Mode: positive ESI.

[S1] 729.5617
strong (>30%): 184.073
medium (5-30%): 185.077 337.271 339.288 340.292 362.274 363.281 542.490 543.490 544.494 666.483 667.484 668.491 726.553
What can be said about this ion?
Ion formula probably C41H79NO7P+. What was isolated is the M+1 isotope of that ion. Elutes at 10.1 min.

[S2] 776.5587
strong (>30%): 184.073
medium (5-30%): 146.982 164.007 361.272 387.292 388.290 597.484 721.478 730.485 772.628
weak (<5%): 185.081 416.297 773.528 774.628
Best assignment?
Ion formula probably C45H79NO7P+. Likely class: Glycerophospholipids. Elutes at 10.3 min.
Peak formulas, by exact mass: 185.081 = C9H13O4+ | 361.272 = C23H37O3+

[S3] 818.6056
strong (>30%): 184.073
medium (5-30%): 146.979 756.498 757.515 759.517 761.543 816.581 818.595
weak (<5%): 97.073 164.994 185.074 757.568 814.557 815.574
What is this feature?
Tentatively the lipid PC O-40:7 (C48H84NO7P, [M+H]+). Elutes at 10.2 min.
Peak formulas, by exact mass: 761.543 = C45H78O7P+ loss of C3H7N | 818.595 = C48H85NO7P+ (precursor)

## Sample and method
Organism: Homo sapiens
Acquired on: maXis
Method: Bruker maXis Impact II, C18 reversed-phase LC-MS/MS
Clinical group: cystic fibrosis
Extract: ethyl acetate and methanol
Material: sputum
Data set: Longitudinal CF Sputum Samples
Tags: Cystic Fibrosis
Accession: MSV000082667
